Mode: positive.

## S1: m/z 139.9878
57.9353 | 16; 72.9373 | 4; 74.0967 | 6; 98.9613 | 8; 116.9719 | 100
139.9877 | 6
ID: Reads as inorganic or metal-containing ion. This scan alone may not settle the call. (p = 0.78). tR 557 s.

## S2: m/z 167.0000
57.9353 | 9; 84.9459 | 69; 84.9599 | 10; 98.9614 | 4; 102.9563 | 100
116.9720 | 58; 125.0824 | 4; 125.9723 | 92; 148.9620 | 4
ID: Reads as inorganic or metal-containing ion. (p = 0.80). tR 578 s.

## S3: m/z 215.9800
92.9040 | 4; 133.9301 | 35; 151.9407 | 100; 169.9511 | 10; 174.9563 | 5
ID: Reads as inorganic or metal-containing ion. (p = 0.80). tR 571 s.

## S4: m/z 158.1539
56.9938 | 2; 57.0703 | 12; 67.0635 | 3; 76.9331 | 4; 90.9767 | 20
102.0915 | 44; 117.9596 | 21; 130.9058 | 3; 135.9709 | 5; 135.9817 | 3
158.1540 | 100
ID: C9H20NO+; most likely C9H19NO as [M+H]+. No structure assigned. (p = 0.78). tR 558 s.
Assigned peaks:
  57.0703 C4H9+
  102.0915 C5H12NO+ (C4H8 lost)
  158.1540 C9H20NO+ precursor

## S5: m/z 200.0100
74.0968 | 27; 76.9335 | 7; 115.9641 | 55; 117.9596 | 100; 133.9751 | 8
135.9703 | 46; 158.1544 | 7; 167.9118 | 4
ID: Reads as inorganic or metal-containing ion. (p = 0.80). tR 579 s.

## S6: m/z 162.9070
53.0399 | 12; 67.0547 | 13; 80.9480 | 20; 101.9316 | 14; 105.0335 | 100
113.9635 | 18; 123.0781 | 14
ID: Reads as inorganic or metal-containing ion. This scan alone may not settle the call. (p = 0.76). tR 557 s.

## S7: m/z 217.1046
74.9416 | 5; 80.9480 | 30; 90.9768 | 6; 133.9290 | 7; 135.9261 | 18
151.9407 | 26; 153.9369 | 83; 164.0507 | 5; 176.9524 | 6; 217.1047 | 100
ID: Reads as inorganic or metal-containing ion. (p = 0.80). tR 554 s.

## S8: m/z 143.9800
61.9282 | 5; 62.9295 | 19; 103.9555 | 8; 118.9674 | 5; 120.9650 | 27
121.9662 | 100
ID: Reads as inorganic or metal-containing ion. (p = 0.80). tR 583 s.

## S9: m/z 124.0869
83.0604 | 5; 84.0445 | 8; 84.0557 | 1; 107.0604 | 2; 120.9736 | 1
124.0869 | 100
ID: The ion is C6H10N3+. Class: Diazines. (p = 1.00). tR 567 s.
Assigned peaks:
  83.0604 C4H7N2+ (C2H3N lost)
  84.0557 C3H6N3+ (C3H4 lost)
  107.0604 C6H7N2+ (NH3 lost)
  124.0869 C6H10N3+ precursor

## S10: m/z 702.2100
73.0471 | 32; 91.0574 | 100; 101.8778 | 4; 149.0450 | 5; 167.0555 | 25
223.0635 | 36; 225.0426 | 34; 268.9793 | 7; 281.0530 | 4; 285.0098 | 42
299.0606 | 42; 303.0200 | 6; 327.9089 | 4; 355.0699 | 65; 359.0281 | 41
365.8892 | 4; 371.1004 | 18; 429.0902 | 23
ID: Reads as siloxane background ion. (p = 0.95). tR 556 s.

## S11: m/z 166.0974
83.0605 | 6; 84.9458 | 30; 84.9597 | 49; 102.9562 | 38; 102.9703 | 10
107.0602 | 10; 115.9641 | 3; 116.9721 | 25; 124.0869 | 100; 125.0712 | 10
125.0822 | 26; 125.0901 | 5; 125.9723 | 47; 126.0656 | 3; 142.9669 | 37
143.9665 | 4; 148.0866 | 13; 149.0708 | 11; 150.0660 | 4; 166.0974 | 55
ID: C8H12N3O+; most likely C8H11N3O as [M+H]+. No structure assigned. Much of the strong signal is not assigned to this ion. tR 557 s.

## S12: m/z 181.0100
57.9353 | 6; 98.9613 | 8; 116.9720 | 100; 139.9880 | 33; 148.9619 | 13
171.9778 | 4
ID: Reads as inorganic or metal-containing ion. (p = 0.80). tR 579 s.

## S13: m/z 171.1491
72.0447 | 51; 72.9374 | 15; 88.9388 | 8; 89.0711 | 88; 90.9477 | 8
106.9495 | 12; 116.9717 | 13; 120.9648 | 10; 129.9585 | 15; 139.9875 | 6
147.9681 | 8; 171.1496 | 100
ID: Tentatively 3-Cyclohexyl-1,1-dimethylurea, CN(C)C(=O)NC1CCCCC1 (C9H18N2O, [M+H]+). (p = 0.57). tR 582 s.
Assigned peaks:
  72.0447 C3H6NO+ (C6H13N lost)
  89.0711 C3H9N2O+ (C6H10 lost)
  171.1496 C9H19N2O+ precursor
Chance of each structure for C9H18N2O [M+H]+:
  0.57 3-Cyclohexyl-1,1-dimethylurea, CN(C)C(=O)NC1CCCCC1
  0.43 none of these

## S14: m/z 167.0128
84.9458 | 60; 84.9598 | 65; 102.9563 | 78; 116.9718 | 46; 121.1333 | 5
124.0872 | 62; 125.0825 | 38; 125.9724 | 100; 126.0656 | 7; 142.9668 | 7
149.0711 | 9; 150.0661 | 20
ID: Reads as inorganic or metal-containing ion. (p = 0.80). tR 563 s.

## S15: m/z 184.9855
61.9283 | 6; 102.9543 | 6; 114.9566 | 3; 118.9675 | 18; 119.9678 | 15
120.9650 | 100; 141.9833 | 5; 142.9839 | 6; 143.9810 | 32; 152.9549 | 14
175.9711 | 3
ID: Reads as inorganic or metal-containing ion. (p = 0.80). tR 577 s.

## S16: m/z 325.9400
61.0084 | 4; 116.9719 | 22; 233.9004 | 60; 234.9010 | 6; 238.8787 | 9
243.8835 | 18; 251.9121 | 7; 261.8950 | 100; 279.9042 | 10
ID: Reads as inorganic or metal-containing ion. (p = 0.80). tR 573 s.

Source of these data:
Acquired on: Q Exactive
Run type: blank
Project: Fecal characterization test dataset
